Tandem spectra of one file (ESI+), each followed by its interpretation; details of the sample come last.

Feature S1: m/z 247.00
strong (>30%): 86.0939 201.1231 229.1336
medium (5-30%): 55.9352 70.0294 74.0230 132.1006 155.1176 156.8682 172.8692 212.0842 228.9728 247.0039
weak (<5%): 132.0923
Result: Reads as inorganic or metal-containing ion. This scan alone may not settle the call. Retention time: 3.7 min.

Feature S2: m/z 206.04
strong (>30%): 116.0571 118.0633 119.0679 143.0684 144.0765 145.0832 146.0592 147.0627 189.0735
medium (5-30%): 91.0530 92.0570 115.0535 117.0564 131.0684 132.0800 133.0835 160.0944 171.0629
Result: No confident formula. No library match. Retention time: 3.7 min.

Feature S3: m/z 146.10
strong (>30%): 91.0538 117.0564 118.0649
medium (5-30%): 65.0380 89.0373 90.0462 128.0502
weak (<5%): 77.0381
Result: Reads as inorganic or metal-containing ion. This scan alone may not settle the call. Retention time: 3.7 min.

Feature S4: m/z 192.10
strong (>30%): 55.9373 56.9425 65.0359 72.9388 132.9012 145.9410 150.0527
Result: Reads as inorganic or metal-containing ion. This scan alone may not settle the call. Retention time: 3.7 min.

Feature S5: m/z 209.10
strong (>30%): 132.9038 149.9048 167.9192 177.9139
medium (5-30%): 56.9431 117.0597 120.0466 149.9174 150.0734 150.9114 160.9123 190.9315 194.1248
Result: Reads as inorganic or metal-containing ion. Retention time: 3.7 min.

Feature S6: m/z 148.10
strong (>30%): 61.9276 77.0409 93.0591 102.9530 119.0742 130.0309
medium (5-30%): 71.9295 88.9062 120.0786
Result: Reads as inorganic or metal-containing ion. This scan alone may not settle the call. Retention time: 3.7 min.

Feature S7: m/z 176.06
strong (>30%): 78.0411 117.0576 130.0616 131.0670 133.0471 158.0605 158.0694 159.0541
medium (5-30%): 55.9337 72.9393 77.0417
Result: Reads as inorganic or metal-containing ion. This scan alone may not settle the call. Retention time: 3.7 min.

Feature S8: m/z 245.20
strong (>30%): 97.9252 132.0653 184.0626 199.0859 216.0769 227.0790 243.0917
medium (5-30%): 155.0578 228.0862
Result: Reads as inorganic or metal-containing ion. This scan alone may not settle the call. Retention time: 3.7 min.

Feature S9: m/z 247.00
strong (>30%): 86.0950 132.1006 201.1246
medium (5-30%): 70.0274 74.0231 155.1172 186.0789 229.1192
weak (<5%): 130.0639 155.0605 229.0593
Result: Reads as inorganic or metal-containing ion. This scan alone may not settle the call. Retention time: 3.7 min.

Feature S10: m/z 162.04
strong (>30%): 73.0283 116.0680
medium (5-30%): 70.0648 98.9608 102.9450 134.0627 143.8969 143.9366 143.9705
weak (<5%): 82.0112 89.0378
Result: No confident formula. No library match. Retention time: 3.7 min.

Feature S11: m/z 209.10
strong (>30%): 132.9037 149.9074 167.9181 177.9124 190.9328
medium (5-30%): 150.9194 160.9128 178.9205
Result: Reads as inorganic or metal-containing ion. Retention time: 3.7 min.

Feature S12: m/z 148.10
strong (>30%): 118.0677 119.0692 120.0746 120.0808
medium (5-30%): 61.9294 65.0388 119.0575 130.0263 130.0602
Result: Reads as inorganic or metal-containing ion. This scan alone may not settle the call. Retention time: 3.7 min.

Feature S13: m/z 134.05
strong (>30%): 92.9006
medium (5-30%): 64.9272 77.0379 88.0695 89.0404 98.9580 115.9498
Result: Reads as inorganic or metal-containing ion. Retention time: 3.7 min.

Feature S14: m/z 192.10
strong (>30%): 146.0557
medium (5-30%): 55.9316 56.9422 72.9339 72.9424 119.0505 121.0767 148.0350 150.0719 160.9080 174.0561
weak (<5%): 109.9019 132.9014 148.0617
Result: Reads as inorganic or metal-containing ion. This scan alone may not settle the call. The spectrum may be mixed. Retention time: 3.7 min.

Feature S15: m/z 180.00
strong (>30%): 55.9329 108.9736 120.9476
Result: Reads as inorganic or metal-containing ion. This scan alone may not settle the call. Retention time: 3.7 min.

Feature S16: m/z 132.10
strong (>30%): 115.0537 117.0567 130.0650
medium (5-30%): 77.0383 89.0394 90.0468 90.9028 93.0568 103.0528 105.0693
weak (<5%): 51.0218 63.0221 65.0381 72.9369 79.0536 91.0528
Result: No confident formula. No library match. Retention time: 3.7 min.

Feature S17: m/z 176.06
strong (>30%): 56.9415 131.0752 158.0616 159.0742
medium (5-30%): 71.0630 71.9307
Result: Reads as inorganic or metal-containing ion. This scan alone may not settle the call. Retention time: 3.7 min.

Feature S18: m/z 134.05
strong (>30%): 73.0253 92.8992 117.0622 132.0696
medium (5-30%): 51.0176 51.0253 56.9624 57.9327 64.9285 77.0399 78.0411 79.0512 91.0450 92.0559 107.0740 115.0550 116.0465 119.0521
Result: Reads as inorganic or metal-containing ion. This scan alone may not settle the call. Retention time: 3.7 min.

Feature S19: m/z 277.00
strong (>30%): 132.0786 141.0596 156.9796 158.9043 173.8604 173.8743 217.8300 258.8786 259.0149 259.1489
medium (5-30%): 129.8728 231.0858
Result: Reads as inorganic or metal-containing ion. This scan alone may not settle the call. Retention time: 3.7 min.

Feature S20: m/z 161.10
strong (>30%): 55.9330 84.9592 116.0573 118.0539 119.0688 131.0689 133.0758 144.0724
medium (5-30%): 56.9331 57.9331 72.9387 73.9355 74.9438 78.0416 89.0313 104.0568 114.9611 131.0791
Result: Reads as inorganic or metal-containing ion. This scan alone may not settle the call. Retention time: 3.7 min.

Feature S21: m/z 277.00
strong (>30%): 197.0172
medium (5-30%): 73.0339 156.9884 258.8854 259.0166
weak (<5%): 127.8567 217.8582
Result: Reads as inorganic or metal-containing ion. This scan alone may not settle the call. Retention time: 3.7 min.

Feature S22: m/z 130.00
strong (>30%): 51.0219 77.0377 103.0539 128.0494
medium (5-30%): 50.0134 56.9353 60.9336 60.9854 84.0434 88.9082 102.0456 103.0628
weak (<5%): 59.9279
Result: Reads as inorganic or metal-containing ion. This scan alone may not settle the call. Retention time: 3.7 min.

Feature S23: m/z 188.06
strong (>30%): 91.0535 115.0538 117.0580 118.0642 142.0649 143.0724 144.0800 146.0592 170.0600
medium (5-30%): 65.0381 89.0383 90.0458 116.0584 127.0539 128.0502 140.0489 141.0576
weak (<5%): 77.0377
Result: Reads as inorganic or metal-containing ion. This scan alone may not settle the call. Retention time: 3.7 min.

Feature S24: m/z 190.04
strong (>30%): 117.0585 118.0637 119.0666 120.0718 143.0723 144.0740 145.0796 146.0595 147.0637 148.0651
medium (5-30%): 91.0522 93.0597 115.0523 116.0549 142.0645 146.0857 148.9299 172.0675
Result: Reads as inorganic or metal-containing ion. This scan alone may not settle the call. Retention time: 3.7 min.

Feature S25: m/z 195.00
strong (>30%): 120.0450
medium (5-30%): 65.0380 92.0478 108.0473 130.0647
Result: Reads as inorganic or metal-containing ion. This scan alone may not settle the call. Retention time: 3.7 min.

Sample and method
Organism or sample type: Mus musculus
Acquired on: ABI Sciex 5600 TripleTOF
Run details: genotype: wild type; material: serum; treatment: untreated control; chromatography: Reversed phase; ACQUITY UPLC BEH C18 (100 x 2.1mm,1.7um)
Study: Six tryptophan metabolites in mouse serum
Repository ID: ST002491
